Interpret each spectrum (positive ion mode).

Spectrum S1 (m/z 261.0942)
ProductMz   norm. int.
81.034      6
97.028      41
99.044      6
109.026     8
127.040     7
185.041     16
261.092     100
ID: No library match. Formula candidates: C15H17O2S+ (score 0.27, explains 63%); C9H18NaO7+ (score 0.14, explains 76%). Fragments with one fitting formula: 97.028 C5H5O2+. Eluted at 22 s.

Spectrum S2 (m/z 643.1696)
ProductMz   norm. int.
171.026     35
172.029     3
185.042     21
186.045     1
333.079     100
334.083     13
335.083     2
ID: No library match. Formula candidates: C28H35O15S+ (score 0.14, explains 100%). Eluted at 29 s.

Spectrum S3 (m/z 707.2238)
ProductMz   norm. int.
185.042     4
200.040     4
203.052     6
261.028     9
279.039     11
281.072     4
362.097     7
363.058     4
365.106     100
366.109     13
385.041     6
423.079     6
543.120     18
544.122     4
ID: Tentative composition C24H44NaO22+. Eluted at 40 s.
Peaks:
  203.052: C6H12NaO6+
  385.041: C15H13O12+

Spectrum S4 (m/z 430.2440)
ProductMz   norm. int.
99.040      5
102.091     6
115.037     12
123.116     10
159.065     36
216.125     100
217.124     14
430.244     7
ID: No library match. Formula: undetermined. Fragments with one fitting formula: 123.116 C9H15+, 102.091 C5H12NO+. Eluted at 235 s.

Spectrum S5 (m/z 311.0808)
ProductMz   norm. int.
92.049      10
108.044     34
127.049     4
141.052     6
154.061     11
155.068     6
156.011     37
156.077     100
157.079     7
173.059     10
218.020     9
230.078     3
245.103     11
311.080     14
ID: Likely Sulfadimethoxine, COc1cc(NS(=O)(=O)c2ccc(N)cc2)nc(OC)n1 (C12H14N4O4S, [M+H]+). Likely class: Benzene and substituted derivatives. Eluted at 263 s.
Ranked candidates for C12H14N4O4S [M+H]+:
  Sulfadimethoxine, COc1cc(NS(=O)(=O)c2ccc(N)cc2)nc(OC)n1, p=0.79
  sulphamoprine, COc1cc(OC)nc(NS(=O)(=O)c2ccc(N)cc2)n1, p=0.09
  Sulfadoxine, COc1ncnc(NS(=O)(=O)c2ccc(N)cc2)c1OC, p=0.05
  other, p=0.07
Peaks:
  92.049: C6H6N+ (piece *c1ccc(N)cc1)
  108.044: C6H6NO+
  154.061: C6H8N3O2+ (piece *Nc1cc(OC)nc(OC)n1)
  156.011: C6H6NO2S+ (piece *S(=O)(=O)c1ccc(N)cc1)
  156.077: C6H10N3O2+ (piece *Nc1cc(OC)nc(OC)n1)
  245.103: C12H13N4O2+ loss of H2O2S
  311.080: C12H15N4O4S+ precursor

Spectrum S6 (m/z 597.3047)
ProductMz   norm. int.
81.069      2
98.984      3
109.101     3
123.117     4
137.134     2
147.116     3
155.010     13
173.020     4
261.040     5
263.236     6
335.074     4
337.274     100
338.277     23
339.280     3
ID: A weak lead: LPI 18:2, C27H49O12P, [M+H]+. Eluted at 394 s.
Peaks:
  123.117: C9H15+
  155.010: C3H8O5P+
  173.020: C3H10O6P+
  263.236: C18H31O+
  337.274: C21H37O3+

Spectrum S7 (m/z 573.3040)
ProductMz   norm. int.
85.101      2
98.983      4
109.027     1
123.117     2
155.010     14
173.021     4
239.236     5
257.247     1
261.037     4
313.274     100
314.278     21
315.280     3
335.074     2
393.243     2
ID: Probably LPI 16:0, C25H49O12P, as [M+H]+. Eluted at 405 s.
Peaks:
  98.983: H4O4P+
  155.010: C3H8O5P+
  173.021: C3H10O6P+
  239.236: C16H31O+
  313.274: C19H37O3+

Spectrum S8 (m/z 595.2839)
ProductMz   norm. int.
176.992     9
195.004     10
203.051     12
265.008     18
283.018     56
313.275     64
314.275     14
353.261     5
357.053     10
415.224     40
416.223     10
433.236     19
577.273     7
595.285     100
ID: Composition C25H49NaO12P+; not identified further. Eluted at 406 s.

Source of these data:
Source given for the study: food metagenome
MS platform: maXis
Sample metadata: material: Hard_candy; method: C18 reverse phase UHPLC, ESI positive, Bruker maXis impact HD; extract: ethanol-water (19:1); food category: food_source_plant; setting: solid material, frozen
Study: GFOP - Food - Beverage - Data set 1
